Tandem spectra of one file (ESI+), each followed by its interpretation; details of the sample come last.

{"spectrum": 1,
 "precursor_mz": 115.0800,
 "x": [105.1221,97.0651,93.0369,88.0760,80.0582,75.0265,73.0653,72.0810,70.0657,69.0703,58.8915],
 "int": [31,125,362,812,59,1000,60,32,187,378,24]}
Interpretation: Formula: undetermined. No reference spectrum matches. RT = 11.0 min

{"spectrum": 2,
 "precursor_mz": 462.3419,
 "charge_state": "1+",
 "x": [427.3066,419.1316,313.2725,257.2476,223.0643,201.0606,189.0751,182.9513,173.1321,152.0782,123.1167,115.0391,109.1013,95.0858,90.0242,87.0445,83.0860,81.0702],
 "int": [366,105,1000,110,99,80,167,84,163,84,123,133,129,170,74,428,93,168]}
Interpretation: Precursor loses H2O + NH3 to 427.3066. Formula candidates: C24H48NO7+ 0.61. If C24H48NO7+: assigned ions: 427.3066 C24H43O6+, 313.2725 C19H37O3+, 257.2476 C16H33O2+, 189.0751 C8H13O5+, 173.1321 C13H17+, 123.1167 C9H15+, 115.0391 C5H7O3+, 109.1013 C8H13+, 95.0858 C7H11+, 87.0445 C4H7O2+, 83.0860 C6H11+, 81.0702 C6H9+. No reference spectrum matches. RT = 11.2 min

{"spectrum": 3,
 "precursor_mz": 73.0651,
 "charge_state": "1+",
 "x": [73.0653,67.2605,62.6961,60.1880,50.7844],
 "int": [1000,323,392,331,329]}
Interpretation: The ion is C4H9O+. Possibly formed in the source. Much of the strong signal is not assigned to this ion. RT = 11.3 min

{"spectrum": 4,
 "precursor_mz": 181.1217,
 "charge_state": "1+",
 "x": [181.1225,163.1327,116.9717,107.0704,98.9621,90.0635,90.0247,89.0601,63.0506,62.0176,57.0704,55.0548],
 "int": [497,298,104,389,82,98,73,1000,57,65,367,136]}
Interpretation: Ion C11H17O2+, likely [M+H]+ of C11H16O2; structure open. (p = 0.79). RT = 11.7 min.
Assigned peaks: 55.0548 C4H7+ loss of C7H10O2; 57.0704 C4H9+ loss of C7H8O2; 181.1225 precursor
Structure candidates for C11H16O2 [M+H]+, most likely first: 0.11 2-Phenylpropionaldehyde dimethyl acetal, COC(OC)C(C)c1ccccc1; 0.89 other

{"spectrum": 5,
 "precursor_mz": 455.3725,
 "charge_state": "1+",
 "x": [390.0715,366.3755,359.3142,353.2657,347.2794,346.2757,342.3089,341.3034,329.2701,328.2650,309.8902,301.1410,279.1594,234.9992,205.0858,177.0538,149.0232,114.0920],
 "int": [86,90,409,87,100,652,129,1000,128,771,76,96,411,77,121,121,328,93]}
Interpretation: Low-mass fragments fit 114.0920 C6H12NO+. Formula: undetermined. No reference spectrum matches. RT = 12.0 min

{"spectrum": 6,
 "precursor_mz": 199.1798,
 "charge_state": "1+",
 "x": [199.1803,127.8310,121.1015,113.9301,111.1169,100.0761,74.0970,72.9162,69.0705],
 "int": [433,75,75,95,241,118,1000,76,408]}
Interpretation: Ion C11H23N2O+, likely [M+H]+ of C11H22N2O; structure open. (p = 0.88). RT = 13.6 min.
Assigned peaks: 69.0705 C5H9+ loss of C6H14N2O; 74.0970 C4H12N+ loss of C7H11NO; 100.0761 C5H10NO+ loss of C6H13N; 111.1169 C8H15+ loss of C3H8N2O; 121.1015 C9H13+ loss of C2H10N2O; 199.1803 precursor
Structure candidates for C11H22N2O [M+H]+, most likely first: 0.21 3-cyclohexyl-1,1-diethylurea, CCN(CC)C(=O)NC1CCCCC1; 0.79 other

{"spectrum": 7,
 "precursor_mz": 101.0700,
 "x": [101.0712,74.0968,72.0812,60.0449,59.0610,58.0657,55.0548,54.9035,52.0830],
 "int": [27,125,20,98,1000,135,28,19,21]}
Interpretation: Ion C4H9N2O+, likely [M+H]+ of C4H8N2O; structure open. This scan alone may not settle the call. (p = 0.74). RT = 13.8 min.
Assigned peaks: 58.0657 C3H8N+ loss of HNCO; 59.0610 C2H7N2+ loss of C2H2O; 60.0449 C2H6NO+ loss of C2H3N; 101.0712 precursor
Structure candidates for C4H8N2O [M+H]+, most likely first: 0.16 N-(1-aminoethylidene)acetamide, CC(=O)N=C(C)N; 0.04 N-(methyliminomethyl)acetamide, CN=CNC(C)=O; 0.80 other

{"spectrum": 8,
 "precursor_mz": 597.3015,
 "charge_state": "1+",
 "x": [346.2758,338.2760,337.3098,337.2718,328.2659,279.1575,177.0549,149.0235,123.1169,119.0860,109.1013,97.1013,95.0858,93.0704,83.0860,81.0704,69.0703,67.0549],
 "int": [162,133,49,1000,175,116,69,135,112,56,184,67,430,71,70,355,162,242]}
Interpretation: Likely the lipid LPI 18:2 (C27H49O12P, [M+H]+). (p = 0.76). RT = 14.3 min.
Assigned peaks: 67.0549 C5H7+; 69.0703 C5H9+; 81.0704 C6H9+; 83.0860 C6H11+; 93.0704 C7H9+; 95.0858 C7H11+; 97.1013 C7H13+; 109.1013 C8H13+; 119.0860 C9H11+; 123.1169 C9H15+; 149.0235 C8H5O3+; 177.0549 C10H9O3+; 279.1575 C16H23O4+; 337.2718 C21H37O3+; 337.3098 C22H41O2+

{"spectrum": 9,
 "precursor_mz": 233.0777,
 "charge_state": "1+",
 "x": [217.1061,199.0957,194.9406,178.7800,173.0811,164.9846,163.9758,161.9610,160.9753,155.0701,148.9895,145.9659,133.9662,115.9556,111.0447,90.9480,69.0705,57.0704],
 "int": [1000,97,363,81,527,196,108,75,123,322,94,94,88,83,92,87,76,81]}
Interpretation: Low-mass fragments fit 111.0447 C6H7O2+, 69.0705 C5H9+, 57.0704 C4H9+. Formula: undetermined. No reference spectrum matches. RT = 14.3 min

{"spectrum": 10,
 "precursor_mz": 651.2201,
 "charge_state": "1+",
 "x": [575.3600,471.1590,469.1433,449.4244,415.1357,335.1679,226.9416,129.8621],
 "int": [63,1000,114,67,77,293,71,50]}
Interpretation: Precursor loses C6H12O6 to 471.1590. Formula candidates: C38H35O10+ 0.32; C36H36NaO10+ 0.10. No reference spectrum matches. RT = 14.4 min

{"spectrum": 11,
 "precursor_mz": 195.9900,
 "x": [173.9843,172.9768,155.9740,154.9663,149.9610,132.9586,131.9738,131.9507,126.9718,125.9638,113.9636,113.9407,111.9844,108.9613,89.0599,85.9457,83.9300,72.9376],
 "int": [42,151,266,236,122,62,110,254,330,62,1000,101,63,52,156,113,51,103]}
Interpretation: Reads as inorganic or metal-containing ion. (p = 0.80). RT = 14.6 min

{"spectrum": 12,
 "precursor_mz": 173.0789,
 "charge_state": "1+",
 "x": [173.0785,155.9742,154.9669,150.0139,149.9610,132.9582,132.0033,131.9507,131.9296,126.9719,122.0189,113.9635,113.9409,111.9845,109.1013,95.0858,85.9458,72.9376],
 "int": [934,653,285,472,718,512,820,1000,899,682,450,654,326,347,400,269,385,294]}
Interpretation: Formula: undetermined. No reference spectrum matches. RT = 14.9 min

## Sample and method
Organisms in the study include: Bacteria, Fungi
Mass spectrometer: Q Exactive Plus
Study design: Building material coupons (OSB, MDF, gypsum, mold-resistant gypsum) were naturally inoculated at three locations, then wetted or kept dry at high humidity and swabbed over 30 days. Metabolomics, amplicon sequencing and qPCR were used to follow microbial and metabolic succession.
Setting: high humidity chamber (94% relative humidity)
Material: building material coupon swab
Data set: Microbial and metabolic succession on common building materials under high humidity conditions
